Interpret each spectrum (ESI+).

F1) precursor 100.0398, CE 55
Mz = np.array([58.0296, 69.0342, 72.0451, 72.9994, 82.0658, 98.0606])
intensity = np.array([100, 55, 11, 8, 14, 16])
label = ["C2H4NO+ (loss of C2H2O)", "", "C3H6NO+ (loss of CO)", "", "", ""]
Call: Tentative composition C4H6NO2+. (p = 0.63) The spectrum may be mixed. RT 188 s.

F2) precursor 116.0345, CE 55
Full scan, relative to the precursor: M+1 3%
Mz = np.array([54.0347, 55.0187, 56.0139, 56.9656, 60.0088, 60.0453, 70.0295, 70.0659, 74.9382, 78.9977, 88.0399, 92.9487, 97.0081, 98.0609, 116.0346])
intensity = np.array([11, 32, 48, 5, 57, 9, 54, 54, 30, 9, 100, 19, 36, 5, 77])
label = ["C3H4N+ (loss of CH2O3)", "C3H3O+ (loss of CH3NO2)", "C2H2NO+ (loss of C2H4O2)", "", "CH2NO2+ (loss of C3H4O)", "C2H6NO+ (loss of C2O2)", "C3H4NO+ (loss of CH2O2)", "", "", "", "C3H6NO2+ (loss of CO)", "", "", "", "C4H6NO3+ precursor"]
Call: C4H6NO3+; most likely C4H5NO3 as [M+H]+. No structure assigned. (p = 0.83). RT 188 s.
Candidates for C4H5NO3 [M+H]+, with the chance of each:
- N-Hydroxysuccinimide, O=C1CCC(=O)N1O, p=0.27
- something else, p=0.73

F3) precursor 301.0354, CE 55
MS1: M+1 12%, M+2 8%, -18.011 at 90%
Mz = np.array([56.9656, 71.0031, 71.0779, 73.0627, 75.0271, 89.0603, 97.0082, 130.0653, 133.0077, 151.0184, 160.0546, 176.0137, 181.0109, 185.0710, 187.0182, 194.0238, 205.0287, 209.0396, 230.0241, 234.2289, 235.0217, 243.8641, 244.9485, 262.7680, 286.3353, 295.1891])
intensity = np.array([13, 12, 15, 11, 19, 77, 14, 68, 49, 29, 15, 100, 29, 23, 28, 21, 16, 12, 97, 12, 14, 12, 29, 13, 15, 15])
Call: Fragments with one fitting formula: 89.0603 C4H9O2+. Often a marker: 89.0603 (polyethylene glycol unit); isomers are possible. RT 188 s.

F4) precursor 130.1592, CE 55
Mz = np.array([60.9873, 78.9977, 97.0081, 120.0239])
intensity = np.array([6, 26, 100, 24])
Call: Tentative composition C8H20N+. Some main peaks are unassigned, so the spectrum may be mixed. The spectrum may be mixed. RT 188 s.

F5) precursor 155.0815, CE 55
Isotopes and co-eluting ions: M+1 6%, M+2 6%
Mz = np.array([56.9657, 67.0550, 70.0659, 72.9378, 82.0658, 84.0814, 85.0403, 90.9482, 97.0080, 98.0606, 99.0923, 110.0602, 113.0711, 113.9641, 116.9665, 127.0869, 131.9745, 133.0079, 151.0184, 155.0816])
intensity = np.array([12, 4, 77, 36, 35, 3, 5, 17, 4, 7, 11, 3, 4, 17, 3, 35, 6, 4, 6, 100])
label = ["", "C5H7+ (loss of C2H4N2O2)", "C4H8N+ (loss of C3H3NO2)", "", "C5H8N+ (loss of C2H3NO2)", "C5H10N+ (loss of C2HNO2)", "C3H5N2O+ (loss of C4H6O)", "", "", "C5H8NO+ (loss of C2H3NO)", "C5H11N2+ (loss of C2O2)", "C6H8NO+ (loss of CH3NO)", "C5H9N2O+ (loss of C2H2O)", "", "", "C6H11N2O+ (loss of CO)", "", "", "", "C7H11N2O2+ precursor"]
Call: [M+H]+ of C7H10N2O2; probably Cyclo-prolylglycine, O=C1NCC(=O)N2CCCC12 or a near isomer. (p = 0.75). RT 188 s.
Candidates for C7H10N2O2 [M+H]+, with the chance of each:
- Cyclo-prolylglycine, O=C1NCC(=O)N2CCCC12, p=0.75
- something else, p=0.25

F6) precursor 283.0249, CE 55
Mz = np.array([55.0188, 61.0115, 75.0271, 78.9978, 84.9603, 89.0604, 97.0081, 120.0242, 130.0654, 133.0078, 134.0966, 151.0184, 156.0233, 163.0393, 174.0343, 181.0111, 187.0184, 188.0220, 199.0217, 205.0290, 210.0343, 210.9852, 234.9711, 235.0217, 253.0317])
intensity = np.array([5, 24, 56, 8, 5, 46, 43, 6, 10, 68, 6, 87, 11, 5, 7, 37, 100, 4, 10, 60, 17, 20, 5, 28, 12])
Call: Fragments with one fitting formula: 89.0604 C4H9O2+. Often a marker: 89.0604 (polyethylene glycol unit); isomers are possible. The spectrum may be mixed. RT 189 s.

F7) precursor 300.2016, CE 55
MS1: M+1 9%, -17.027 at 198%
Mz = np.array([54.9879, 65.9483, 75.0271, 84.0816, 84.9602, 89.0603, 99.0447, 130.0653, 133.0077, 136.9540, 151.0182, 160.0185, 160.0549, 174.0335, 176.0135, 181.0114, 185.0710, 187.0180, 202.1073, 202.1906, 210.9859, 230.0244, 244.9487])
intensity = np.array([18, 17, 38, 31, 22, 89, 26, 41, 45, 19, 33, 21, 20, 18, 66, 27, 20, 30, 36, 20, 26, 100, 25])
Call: Fragments with one fitting formula: 99.0447 C5H7O2+, 89.0603 C4H9O2+. Often a marker: 89.0603 (polyethylene glycol unit); isomers are possible. RT 189 s.

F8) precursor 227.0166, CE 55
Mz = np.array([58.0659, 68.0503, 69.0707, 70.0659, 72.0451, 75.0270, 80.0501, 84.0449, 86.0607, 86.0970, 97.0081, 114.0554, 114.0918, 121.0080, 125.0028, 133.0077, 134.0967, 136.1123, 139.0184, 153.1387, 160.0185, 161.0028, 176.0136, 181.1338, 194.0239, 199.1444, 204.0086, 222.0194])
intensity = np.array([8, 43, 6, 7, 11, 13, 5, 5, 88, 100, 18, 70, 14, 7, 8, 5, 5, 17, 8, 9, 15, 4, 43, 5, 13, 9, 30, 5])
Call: No annotation. The spectrum may be mixed. RT 189 s.

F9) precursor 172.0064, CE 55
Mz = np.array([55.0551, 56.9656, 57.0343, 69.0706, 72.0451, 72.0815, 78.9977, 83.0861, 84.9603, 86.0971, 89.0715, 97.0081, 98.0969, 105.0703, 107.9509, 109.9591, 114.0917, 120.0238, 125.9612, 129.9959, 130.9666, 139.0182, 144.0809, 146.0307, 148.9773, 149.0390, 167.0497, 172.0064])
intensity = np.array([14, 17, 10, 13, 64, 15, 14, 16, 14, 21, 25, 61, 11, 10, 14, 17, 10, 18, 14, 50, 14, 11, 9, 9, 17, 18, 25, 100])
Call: Precursor loses C2H2O to 129.9959. The spectrum may be mixed. RT 189 s.

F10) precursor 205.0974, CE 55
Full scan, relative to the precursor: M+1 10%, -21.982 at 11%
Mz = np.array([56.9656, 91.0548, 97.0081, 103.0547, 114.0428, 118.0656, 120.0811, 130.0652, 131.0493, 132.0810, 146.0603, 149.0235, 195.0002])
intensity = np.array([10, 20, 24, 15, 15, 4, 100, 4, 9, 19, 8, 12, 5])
label = ["", "C7H7+ (loss of C4H6N2O2)", "", "C8H7+ (loss of C3H6N2O2)", "", "C8H8N+ (loss of C3H5NO2)", "C8H10N+ (loss of C3H3NO2)", "C9H8N+ (loss of C2H5NO2)", "C9H7O+ (loss of C2H6N2O)", "C9H10N+ (loss of C2H3NO2)", "C9H8NO+ (loss of C2H5NO)", "", ""]
Call: C11H13N2O2+; most likely C11H12N2O2 as [M+H]+. No structure assigned. (p = 0.84). RT 191 s.
Candidates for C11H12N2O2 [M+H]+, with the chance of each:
- O=C1CNC(=O)C(Cc2ccccc2)N1, p=0.18
- something else, p=0.82

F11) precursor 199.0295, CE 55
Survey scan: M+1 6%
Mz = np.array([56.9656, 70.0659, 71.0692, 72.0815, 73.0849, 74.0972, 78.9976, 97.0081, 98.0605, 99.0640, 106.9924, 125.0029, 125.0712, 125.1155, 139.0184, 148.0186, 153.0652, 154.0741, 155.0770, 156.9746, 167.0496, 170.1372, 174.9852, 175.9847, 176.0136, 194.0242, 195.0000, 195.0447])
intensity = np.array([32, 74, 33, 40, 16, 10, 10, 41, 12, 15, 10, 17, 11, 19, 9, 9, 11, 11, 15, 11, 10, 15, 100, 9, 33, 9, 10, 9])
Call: No confident match or formula. RT 191 s.

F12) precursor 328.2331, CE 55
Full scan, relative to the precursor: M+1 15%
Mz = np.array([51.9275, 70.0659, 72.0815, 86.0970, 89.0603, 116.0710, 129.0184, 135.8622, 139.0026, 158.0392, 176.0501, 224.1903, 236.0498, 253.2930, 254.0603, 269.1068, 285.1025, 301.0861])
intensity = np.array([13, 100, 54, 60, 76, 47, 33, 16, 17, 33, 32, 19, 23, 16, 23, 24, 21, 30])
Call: Fragments with one fitting formula: 116.0710 C5H10NO2+, 89.0603 C4H9O2+, 86.0970 C5H12N+, 72.0815 C4H10N+. Often a marker: 89.0603 (polyethylene glycol unit), 86.0970 (leucine or isoleucine immonium); isomers are possible. RT 191 s.

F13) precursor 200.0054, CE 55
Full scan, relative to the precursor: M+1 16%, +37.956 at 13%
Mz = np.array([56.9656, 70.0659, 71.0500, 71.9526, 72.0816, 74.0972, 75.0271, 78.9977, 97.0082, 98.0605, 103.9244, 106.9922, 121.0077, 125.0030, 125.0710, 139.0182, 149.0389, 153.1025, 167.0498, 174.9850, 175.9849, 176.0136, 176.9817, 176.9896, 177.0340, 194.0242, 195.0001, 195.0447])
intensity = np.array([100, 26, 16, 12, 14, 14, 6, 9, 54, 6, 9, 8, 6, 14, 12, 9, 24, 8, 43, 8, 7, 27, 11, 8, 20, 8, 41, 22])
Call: No annotation. RT 192 s.

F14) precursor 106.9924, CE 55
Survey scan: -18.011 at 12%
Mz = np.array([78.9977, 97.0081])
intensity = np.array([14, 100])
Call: Likely aluminium adduct ion: AlCH4O4+. (p = 0.80). RT 192 s.

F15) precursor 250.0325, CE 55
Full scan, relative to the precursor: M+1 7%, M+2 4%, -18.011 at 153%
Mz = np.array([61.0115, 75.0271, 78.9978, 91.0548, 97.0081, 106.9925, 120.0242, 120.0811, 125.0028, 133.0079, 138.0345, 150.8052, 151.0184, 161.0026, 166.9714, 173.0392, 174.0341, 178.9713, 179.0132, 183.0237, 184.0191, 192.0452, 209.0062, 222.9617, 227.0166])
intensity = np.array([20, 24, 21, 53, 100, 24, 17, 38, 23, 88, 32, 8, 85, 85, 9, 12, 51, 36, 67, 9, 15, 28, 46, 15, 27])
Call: Reads as inorganic or metal-containing ion. This scan alone may not settle the call. (p = 0.78). RT 193 s.

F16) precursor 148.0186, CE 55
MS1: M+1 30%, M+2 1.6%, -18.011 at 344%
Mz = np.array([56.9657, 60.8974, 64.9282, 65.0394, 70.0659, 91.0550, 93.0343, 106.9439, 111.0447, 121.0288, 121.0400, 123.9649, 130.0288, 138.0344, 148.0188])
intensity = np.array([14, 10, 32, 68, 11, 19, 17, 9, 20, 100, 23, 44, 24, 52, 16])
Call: No annotation. RT 193 s.

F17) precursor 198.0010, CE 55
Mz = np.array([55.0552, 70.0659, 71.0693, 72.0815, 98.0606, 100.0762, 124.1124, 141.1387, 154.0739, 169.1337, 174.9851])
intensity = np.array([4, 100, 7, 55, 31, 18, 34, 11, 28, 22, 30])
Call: No confident match or formula. The spectrum may be mixed. RT 193 s.

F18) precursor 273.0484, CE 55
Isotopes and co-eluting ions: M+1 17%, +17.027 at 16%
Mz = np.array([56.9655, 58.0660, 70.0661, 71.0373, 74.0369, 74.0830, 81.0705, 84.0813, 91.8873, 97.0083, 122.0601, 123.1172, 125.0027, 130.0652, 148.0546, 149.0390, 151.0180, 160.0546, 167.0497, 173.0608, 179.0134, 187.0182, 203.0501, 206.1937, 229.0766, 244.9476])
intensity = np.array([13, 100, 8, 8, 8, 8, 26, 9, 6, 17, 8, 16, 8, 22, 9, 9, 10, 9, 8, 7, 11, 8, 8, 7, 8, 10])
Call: Fragments with one fitting formula: 122.0601 C7H8NO+. RT 194 s.

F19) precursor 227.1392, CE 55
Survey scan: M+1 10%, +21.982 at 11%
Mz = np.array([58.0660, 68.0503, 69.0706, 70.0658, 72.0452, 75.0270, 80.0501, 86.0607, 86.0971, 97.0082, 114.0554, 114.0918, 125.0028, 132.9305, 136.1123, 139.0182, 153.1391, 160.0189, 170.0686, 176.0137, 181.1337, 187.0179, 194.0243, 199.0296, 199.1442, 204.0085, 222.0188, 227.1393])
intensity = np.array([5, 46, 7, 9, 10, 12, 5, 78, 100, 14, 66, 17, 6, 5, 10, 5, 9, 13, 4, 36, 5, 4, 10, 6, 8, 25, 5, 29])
label = ["C3H8N+ (loss of C8H11NO3)", "C4H6N+ (loss of C7H13NO3)", "C5H9+ (loss of C6H10N2O3)", "C4H8N+ (loss of C7H11NO3)", "C3H6NO+ (loss of C8H13NO2)", "", "C5H6N+ (loss of C6H13NO3)", "C4H8NO+ (loss of C7H11NO2)", "C5H12N+ (loss of C6H7NO3)", "", "C5H8NO2+ (loss of C6H11NO)", "C6H12NO+ (loss of C5H7NO2)", "", "", "C9H14N+ (loss of C2H5NO3)", "", "C9H17N2+ (loss of C2H2O3)", "", "", "", "C10H17N2O+ (loss of CH2O2)", "", "", "", "C10H19N2O2+ (loss of CO)", "", "", "C11H19N2O3+ precursor"]
Call: Tentatively cyclo(L-Leu-L-4-Hyp), CC(C)CC1NC(=O)C2CC(O)CN2C1=O or a related isomer (C11H18N2O3, [M+H]+). Class: Carboxylic acids and derivatives. (p = 0.67). RT 194 s.
Candidates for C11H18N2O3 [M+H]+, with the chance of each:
- cyclo(L-Leu-L-4-Hyp), CC(C)CC1NC(=O)C2CC(O)CN2C1=O, p=0.40
- CC(C)CC1NC(=O)C2C(O)CCN2C1=O, p=0.26
- CCC(C)C1NC(=O)C2C(O)CCN2C1=O, p=0.05
- CCC(C)C1NC(=O)C2CCC(O)N2C1=O, p=0.04
- CC(C)CC1N=C(O)C2CCC(O)N2C1=O, p=0.03
- something else, p=0.22

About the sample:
Species: Bacteroides thetaiotaomicron
MS platform: Thermo Q-Exactive HF
Sample: material: microbial cells; strain: ATCC 29148; treatment: 13C-labelled inulin tracer; time: 24 h; method: Fmoc-derivatization-LC-HRMS; sample source: Bacteroides thetaiotaomicron cells
Dataset: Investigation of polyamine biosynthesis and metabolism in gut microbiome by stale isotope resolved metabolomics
